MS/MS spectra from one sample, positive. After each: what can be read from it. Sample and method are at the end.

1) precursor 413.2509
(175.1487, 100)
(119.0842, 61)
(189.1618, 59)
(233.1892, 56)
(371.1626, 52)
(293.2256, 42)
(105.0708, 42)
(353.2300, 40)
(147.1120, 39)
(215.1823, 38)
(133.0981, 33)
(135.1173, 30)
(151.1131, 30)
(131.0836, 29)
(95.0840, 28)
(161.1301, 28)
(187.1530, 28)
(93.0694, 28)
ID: Tentative composition C22H37O7+. This scan alone may not settle the call. tR 4.2 min.

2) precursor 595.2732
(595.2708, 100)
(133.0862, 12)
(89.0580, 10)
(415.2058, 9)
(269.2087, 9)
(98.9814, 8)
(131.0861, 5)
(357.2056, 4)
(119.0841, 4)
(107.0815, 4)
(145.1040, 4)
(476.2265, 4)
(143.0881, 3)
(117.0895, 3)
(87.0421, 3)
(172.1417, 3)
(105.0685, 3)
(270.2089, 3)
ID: Tentative composition C28H44NaO12+. This scan alone may not settle the call. tR 4.2 min.

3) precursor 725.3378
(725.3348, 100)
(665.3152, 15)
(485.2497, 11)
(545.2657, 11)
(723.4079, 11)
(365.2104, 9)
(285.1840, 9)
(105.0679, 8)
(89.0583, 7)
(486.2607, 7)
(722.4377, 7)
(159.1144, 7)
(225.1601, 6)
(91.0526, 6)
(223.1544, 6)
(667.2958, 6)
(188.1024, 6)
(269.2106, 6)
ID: Mass differences fit C2H4O2 to 665.3152. tR 4.2 min.

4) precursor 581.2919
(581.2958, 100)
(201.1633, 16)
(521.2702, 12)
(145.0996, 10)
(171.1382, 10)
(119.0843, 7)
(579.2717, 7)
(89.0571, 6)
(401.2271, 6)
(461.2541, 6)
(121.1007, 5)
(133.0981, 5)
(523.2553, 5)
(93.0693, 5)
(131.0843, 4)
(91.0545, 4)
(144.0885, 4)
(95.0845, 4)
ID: Mass differences fit C2H4O2 to 521.2702, C6H12O6 to 401.2271. Low-mass fragments fit 131.0843 C10H11+, 121.1007 C9H13+, 119.0843 C9H11+, 95.0845 C7H11+, 93.0693 C7H9+. tR 4.2 min.

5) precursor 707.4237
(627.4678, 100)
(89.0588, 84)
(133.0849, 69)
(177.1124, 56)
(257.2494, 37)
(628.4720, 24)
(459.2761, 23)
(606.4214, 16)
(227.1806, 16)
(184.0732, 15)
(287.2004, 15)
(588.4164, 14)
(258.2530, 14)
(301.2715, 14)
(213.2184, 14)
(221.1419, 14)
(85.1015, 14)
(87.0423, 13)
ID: Low-mass fragments fit 133.0849 C6H13O3+, 89.0588 C4H9O2+. tR 4.5 min.

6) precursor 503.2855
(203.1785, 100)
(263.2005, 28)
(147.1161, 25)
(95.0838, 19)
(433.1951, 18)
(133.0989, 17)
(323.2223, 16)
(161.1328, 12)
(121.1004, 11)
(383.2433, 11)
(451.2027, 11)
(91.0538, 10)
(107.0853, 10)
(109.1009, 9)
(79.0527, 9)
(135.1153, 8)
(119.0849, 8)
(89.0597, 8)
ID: Mass differences fit C6H12O6 to 323.2223. Low-mass fragments fit 147.1161 C11H15+, 121.1004 C9H13+, 119.0849 C9H11+, 109.1009 C8H13+, 107.0853 C8H11+, 91.0538 C7H7+, 89.0597 C4H9O2+. tR 4.6 min.

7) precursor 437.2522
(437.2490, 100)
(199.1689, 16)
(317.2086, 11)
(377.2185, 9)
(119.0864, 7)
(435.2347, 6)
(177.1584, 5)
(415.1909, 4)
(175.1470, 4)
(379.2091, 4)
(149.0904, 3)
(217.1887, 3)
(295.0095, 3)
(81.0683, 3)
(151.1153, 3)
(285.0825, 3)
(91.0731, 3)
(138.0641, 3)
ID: Unassigned. tR 4.6 min.

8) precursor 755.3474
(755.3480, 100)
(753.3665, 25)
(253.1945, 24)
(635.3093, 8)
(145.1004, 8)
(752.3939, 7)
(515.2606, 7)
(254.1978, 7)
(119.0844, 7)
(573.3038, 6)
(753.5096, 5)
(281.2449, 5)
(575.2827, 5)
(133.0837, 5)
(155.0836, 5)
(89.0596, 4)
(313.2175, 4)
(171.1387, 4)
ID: Mass differences fit C6H12O6 to 575.2827. Low-mass fragments fit 145.1004 C11H13+, 119.0844 C9H11+, 89.0596 C4H9O2+. tR 4.6 min.

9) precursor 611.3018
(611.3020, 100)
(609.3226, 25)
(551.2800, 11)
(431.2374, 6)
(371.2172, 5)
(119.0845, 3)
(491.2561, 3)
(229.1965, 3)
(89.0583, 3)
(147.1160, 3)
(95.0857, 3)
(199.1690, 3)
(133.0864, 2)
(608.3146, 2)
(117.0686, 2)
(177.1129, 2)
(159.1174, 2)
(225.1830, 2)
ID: Tentative composition C29H48NaO12+. This scan alone may not settle the call. tR 4.7 min.
Assigned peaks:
  m/z 611.3020 C29H48NaO12+ (precursor)
  m/z 551.2800 C27H44NaO10+ (loss of C2H4O2)
  m/z 431.2374 C23H36NaO6+
  m/z 371.2172 C21H32NaO4+
  m/z 225.1830 C14H25O2+
  m/z 199.1690 C12H23O2+
  m/z 147.1160 C11H15+
  m/z 119.0845 C9H11+
  m/z 117.0686 C9H9+
  m/z 95.0857 C7H11+
  m/z 89.0583 C4H9O2+

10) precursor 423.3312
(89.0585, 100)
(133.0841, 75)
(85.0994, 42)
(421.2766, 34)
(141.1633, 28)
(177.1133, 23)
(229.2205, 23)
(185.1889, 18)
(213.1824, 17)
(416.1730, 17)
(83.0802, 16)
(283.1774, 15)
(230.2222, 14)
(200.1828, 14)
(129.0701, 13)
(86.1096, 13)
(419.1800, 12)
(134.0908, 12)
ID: Ion C22H47O7+, likely [M+H]+ of C22H46O7; structure open. Much of the strong signal is not assigned to this ion. tR 4.7 min.

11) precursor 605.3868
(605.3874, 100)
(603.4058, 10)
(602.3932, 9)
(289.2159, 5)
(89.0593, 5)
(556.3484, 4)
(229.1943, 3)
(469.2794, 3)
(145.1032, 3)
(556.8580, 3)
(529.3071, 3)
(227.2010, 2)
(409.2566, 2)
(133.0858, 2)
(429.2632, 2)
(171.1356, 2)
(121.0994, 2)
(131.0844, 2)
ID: Low-mass fragments fit 133.0858 C6H13O3+, 131.0844 C10H11+, 89.0593 C4H9O2+. tR 4.7 min.

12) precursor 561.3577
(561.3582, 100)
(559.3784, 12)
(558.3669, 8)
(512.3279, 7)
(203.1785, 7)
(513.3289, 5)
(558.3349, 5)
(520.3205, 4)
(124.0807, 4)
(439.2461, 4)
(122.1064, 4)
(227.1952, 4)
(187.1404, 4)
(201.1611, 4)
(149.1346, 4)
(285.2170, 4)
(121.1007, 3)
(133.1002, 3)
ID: Low-mass fragments fit 133.1002 C10H13+, 121.1007 C9H13+. tR 4.7 min.

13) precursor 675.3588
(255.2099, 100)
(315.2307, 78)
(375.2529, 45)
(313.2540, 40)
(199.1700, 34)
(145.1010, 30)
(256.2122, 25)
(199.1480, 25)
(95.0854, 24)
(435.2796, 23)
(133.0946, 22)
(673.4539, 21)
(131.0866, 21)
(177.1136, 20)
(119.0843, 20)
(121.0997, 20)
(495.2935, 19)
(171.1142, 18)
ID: Mass differences fit C6H12O6 to 495.2935. Low-mass fragments fit 145.1010 C11H13+, 119.0843 C9H11+, 95.0854 C7H11+. tR 4.8 min.

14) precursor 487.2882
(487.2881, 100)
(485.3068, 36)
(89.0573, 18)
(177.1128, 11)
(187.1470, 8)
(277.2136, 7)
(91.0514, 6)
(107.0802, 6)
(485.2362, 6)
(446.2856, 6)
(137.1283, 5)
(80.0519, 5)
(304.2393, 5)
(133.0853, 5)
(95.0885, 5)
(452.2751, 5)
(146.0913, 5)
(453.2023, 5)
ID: Low-mass fragments fit 146.0913 C5H12N3O2+, 133.0853 C6H13O3+, 107.0802 C3H11N2O2+. tR 4.9 min.

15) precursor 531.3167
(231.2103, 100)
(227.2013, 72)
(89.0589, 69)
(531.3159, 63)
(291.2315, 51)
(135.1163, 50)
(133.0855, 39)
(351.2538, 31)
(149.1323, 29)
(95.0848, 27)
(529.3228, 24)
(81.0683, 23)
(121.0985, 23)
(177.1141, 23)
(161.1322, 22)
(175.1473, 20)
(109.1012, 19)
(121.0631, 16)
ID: Ion C27H47O10+, likely [M+H]+ of C27H46O10; structure open. This scan alone may not settle the call. tR 5.0 min.
Assigned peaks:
  m/z 531.3159 C27H47O10+ (precursor)
  m/z 231.2103 C17H27+
  m/z 175.1473 C13H19+
  m/z 161.1322 C12H17+
  m/z 149.1323 C11H17+
  m/z 135.1163 C10H15+
  m/z 133.0855 C6H13O3+
  m/z 121.0631 C8H9O+
  m/z 109.1012 C8H13+
  m/z 95.0848 C7H11+
  m/z 89.0589 C4H9O2+

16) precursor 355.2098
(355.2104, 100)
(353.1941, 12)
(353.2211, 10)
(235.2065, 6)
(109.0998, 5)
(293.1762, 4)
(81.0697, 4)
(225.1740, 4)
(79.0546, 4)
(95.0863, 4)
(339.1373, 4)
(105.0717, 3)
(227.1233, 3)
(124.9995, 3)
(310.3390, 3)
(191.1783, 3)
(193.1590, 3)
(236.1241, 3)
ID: Low-mass fragments fit 81.0697 C6H9+. tR 5.0 min.

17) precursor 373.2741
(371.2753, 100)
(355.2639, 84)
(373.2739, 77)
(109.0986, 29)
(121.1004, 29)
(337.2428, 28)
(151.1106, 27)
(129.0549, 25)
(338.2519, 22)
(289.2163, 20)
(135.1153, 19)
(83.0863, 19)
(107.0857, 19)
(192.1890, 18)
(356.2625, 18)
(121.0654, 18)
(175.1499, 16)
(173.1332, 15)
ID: Low-mass fragments fit 121.1004 C9H13+. tR 5.0 min.

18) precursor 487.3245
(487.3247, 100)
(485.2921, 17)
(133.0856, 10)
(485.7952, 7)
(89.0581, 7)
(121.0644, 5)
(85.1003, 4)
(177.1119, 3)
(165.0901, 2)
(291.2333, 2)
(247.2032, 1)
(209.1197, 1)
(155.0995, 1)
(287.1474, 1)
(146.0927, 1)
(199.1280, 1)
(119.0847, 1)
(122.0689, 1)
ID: Low-mass fragments fit 133.0856 C6H13O3+, 121.0644 C8H9O+, 119.0847 C9H11+, 85.1003 C6H13+. tR 5.2 min.

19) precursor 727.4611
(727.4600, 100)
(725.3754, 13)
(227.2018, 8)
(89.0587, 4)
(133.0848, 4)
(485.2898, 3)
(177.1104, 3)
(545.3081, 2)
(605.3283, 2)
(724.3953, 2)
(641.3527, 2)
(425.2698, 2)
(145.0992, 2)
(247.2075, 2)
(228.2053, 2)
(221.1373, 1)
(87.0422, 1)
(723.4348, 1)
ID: Tentative composition C37H68NaO12+. tR 5.2 min.

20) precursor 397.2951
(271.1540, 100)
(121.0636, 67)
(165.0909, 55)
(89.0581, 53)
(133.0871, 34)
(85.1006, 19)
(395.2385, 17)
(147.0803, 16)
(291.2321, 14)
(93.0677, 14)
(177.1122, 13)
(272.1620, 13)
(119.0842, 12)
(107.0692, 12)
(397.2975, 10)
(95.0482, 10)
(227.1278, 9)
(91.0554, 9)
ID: Tentative composition C23H41O5+. This scan alone may not settle the call. tR 5.3 min.

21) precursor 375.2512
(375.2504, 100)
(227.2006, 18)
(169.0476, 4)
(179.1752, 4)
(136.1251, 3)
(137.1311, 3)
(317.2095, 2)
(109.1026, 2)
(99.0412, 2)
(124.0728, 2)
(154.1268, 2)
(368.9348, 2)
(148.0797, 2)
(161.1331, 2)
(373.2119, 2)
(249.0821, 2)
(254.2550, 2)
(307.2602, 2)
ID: Tentative composition C23H35O4+. This scan alone may not settle the call. tR 5.3 min.

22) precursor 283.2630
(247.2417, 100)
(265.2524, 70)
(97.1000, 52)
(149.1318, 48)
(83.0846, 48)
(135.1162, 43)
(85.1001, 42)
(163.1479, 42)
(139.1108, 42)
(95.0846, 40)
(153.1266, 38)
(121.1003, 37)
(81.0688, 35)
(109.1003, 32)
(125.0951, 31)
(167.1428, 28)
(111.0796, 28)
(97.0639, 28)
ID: Ion formula C18H35O2+; adduct and structure open. tR 5.3 min.
Assigned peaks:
  m/z 167.1428 C11H19O+
  m/z 153.1266 C10H17O+
  m/z 149.1318 C11H17+
  m/z 139.1108 C9H15O+
  m/z 135.1162 C10H15+
  m/z 125.0951 C8H13O+
  m/z 121.1003 C9H13+
  m/z 111.0796 C7H11O+
  m/z 109.1003 C8H13+
  m/z 97.1000 C7H13+
  m/z 97.0639 C6H9O+
  m/z 95.0846 C7H11+
  m/z 85.1001 C6H13+
  m/z 83.0846 C6H11+
  m/z 81.0688 C6H9+

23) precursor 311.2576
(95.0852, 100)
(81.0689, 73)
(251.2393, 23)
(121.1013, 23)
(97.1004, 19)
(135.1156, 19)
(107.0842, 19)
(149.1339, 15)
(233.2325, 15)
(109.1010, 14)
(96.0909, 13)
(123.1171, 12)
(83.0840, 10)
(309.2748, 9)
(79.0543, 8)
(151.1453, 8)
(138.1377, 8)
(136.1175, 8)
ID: Ion formula C19H35O3+; adduct and structure open. Class: Fatty Acyls. This scan alone may not settle the call. tR 5.3 min.
Assigned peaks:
  m/z 135.1156 C10H15+
  m/z 123.1171 C9H15+
  m/z 121.1013 C9H13+
  m/z 109.1010 C8H13+
  m/z 107.0842 C8H11+
  m/z 97.1004 C7H13+
  m/z 95.0852 C7H11+
  m/z 81.0689 C6H9+
  m/z 79.0543 C6H7+

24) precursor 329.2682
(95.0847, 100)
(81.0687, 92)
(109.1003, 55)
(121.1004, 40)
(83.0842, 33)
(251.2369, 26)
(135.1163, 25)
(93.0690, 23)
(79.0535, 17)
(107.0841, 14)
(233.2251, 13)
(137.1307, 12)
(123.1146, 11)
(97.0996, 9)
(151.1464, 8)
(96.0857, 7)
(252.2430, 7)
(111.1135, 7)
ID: [M+H]+ of C19H36O4; a weak lead is Avocadene 1-acetate, C=CCCCCCCCCCCCC(O)CC(O)COC(C)=O or something close to it. Class: Fatty Acyls. tR 5.3 min.
Structure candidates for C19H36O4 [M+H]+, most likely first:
  0.66 Avocadene 1-acetate, C=CCCCCCCCCCCCC(O)CC(O)COC(C)=O
  0.07 [(3R,5R)-1,3-dihydroxyheptadec-16-en-5-yl] acetate, C=CCCCCCCCCCCC(CC(O)CCO)OC(C)=O
  0.05 3,5-dihydroxyheptadec-16-enyl acetate, C=CCCCCCCCCCCC(O)CC(O)CCOC(C)=O
  0.04 1,5-dihydroxyheptadec-16-en-3-yl acetate, C=CCCCCCCCCCCC(O)CC(CCO)OC(C)=O
  0.18 something else
Assigned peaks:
  m/z 233.2251 C17H29+ (loss of C2H8O4)
  m/z 151.1464 C11H19+
  m/z 135.1163 C10H15+
  m/z 121.1004 C9H13+
  m/z 109.1003 C8H13+
  m/z 107.0841 C8H11+
  m/z 95.0847 C7H11+
  m/z 93.0690 C7H9+
  m/z 83.0842 C6H11+
  m/z 81.0687 C6H9+
  m/z 79.0535 C6H7+

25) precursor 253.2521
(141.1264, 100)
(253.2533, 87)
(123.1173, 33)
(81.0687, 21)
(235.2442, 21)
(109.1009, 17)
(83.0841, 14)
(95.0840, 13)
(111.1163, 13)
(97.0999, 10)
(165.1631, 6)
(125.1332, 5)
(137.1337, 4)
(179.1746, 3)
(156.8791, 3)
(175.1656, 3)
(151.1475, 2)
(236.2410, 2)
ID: Low-mass fragments fit 165.1631 C12H21+, 141.1264 C9H17O+, 111.1163 C8H15+, 109.1009 C8H13+, 81.0687 C6H9+. tR 5.5 min.

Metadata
Source: Homo sapiens
Acquired on: maXis
Extract: 90% ethanol
Material: feces (swab extract)
Project: AMG 500 09202016
Tags: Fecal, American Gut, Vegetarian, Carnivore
